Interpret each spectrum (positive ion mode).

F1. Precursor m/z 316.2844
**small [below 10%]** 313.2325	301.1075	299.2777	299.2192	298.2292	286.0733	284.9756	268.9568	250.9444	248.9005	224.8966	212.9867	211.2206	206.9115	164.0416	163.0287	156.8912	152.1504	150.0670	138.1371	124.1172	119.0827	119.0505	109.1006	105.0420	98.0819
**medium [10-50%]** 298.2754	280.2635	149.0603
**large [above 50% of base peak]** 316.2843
Ion C18H38NO3+, likely [M+H]+ of C18H37NO3; structure open. Elutes at 6.0 min.

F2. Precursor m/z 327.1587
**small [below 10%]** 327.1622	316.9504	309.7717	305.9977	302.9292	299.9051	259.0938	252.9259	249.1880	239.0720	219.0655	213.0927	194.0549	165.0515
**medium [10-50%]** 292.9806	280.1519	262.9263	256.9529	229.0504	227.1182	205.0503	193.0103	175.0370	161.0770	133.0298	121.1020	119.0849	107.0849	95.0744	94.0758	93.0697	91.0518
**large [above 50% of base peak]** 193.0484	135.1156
Ion C20H23O4+, likely [M+H]+ of C20H22O4; structure open. Elutes at 5.7 min.

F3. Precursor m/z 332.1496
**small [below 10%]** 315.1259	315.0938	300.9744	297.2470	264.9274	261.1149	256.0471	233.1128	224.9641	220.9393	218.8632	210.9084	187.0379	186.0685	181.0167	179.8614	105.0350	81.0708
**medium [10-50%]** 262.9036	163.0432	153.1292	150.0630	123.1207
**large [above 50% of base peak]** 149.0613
Best ion formula, uncertain: C18H22NO5+. A better scan would help confirm this. Much of the strong signal is not assigned to this ion. Elutes at 5.8 min.

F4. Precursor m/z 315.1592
**small [below 10%]** 291.8906	290.8781	280.9078	260.9069	213.0580	210.9218	189.0478	188.0423	187.9815	186.9827	184.1327	171.0476	165.0486	164.0408	154.1346	147.8791	143.0898	136.1228	120.9853	105.0357	89.0614
**medium [10-50%]** 315.1562 [precursor]	297.1508	241.0863 [C15H13O3+ loss of C4H10O]	215.0695 [C13H11O3+ loss of C6H12O]	201.0583	187.0363	175.0385 [C10H7O3+ loss of C9H16O]	153.1270 [C10H17O+ loss of C9H6O3]	150.0643	135.1159 [C10H15+ loss of C9H8O4]	109.1023	107.0867	93.0693 [C7H9+]
**large [above 50% of base peak]** 163.0380 [C9H7O3+ loss of C10H16O]	149.0590 [C9H9O2+ loss of C10H14O2]
Ion C19H23O4+, likely [M+H]+ of C19H22O4; structure open. Confidence 0.82. Elutes at 5.7 min.
Ranked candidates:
  11% Marmin, CC(=CCOc1ccc2ccc(=O)oc2c1)CCC(O)C(C)(C)O as [M+H-H2O]+
  5% Anisocoumarin h, CC(C)=CC(O)CC(C)=CCOc1ccc2ccc(=O)oc2c1 as [M+H]+
  3% 7-(4-hydroxy-3,7-dimethylocta-2,6-dienoxy)chromen-2-one, CC(C)=CCC(O)C(C)=CCOc1ccc2ccc(=O)oc2c1 as [M+H]+
  81% not listed

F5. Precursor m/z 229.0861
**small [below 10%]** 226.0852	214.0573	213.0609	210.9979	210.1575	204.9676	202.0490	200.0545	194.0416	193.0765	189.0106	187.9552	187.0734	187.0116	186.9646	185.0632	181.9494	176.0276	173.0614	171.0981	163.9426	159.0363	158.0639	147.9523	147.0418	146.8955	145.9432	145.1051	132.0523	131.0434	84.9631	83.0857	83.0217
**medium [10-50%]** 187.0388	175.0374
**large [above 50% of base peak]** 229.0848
Best ion formula, uncertain: C14H13O3+. Elutes at 5.8 min.

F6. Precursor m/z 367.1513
**small [below 10%]** 365.2252	365.1365	365.0923	364.9076	359.2483	328.1304	322.8892	309.0985	294.1177	272.9288	269.0179	245.0735	235.0825	233.0407	232.0412	231.0230	227.0267	226.9368	221.0817	216.0325	214.9865	214.8571	214.0234 [C10H7NaO4+•]	199.9990	194.0504	176.1311	175.9087	175.1029	175.0349	108.0548
**medium [10-50%]** 215.0319 [C10H8NaO4+ loss of C10H16O]
**large [above 50% of base peak]** 367.1517 [precursor]
Ion C20H24NaO5+, likely [M+Na]+ of C20H24O5; structure open. Confidence 0.82. Elutes at 5.7 min.

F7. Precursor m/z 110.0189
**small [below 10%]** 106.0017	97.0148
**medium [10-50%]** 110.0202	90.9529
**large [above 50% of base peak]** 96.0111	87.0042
Likely magnesium adduct ion: MgC2H7O2Na+. A better scan would help confirm this. Confidence 0.79. Elutes at 5.9 min.

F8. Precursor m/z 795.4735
**small [below 10%]** 792.3000	768.5033	737.2904	727.2684	695.7648	695.3596	684.3961	683.4265	664.3388	660.8625	654.3975	569.2874 [C31H41N2O8+]	494.3038 [C34H40NO2+]	472.2504 [C19H34N7O7+]	457.2343	456.2372	399.1940	399.0216	342.1486 [C23H20NO2+]	330.2190 [C21H30O3+•]	302.1527 [C21H20NO+]	301.1907 [C18H25N2O2+]	288.9092	262.1190 [C13H16N3O3+]	228.1241 [C12H14N5+]	212.1003	191.0321 [C8H5N3O3+•]	155.0813 [C7H11N2O2+]	151.1119 [C10H15O+]	127.1149	120.0766 [C3H10N3O2+]
**medium [10-50%]** 767.4748	682.3895 [C35H52N7O7+ loss of C6H11NO]	359.1702	217.1327 [C13H17N2O+]
**large [above 50% of base peak]** 795.4778 [precursor]
[M+H]+ of C41H62N8O8; probably CC(C)CC1N=C(O)C(CC(C)C)N=C(O)C(CC(C)C)N=C(O)CN=C(O)CN=C(O)C(Cc2ccccc2)N=C(O)C2CCCN2C(=O)C2CCCN2C1=O or a near isomer. A better scan would help confirm this. Confidence 0.78. Elutes at 5.8 min.
Ranked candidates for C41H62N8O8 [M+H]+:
  78% CC(C)CC1N=C(O)C(CC(C)C)N=C(O)C(CC(C)C)N=C(O)CN=C(O)CN=C(O)C(Cc2ccccc2)N=C(O)C2CCCN2C(=O)C2CCCN2C1=O
  22% not listed

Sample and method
Sample origin: Citrus sinensis
Mass spectrometer: maXis 4G
Preparation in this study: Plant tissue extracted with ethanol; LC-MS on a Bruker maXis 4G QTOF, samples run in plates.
Run details: health: Sick; genotype: rootstock: 897 (Cleo x Flying Dragon Trifoliate); hlb disease rating: 4; strain: Ruby Red; material: Budwood
Title: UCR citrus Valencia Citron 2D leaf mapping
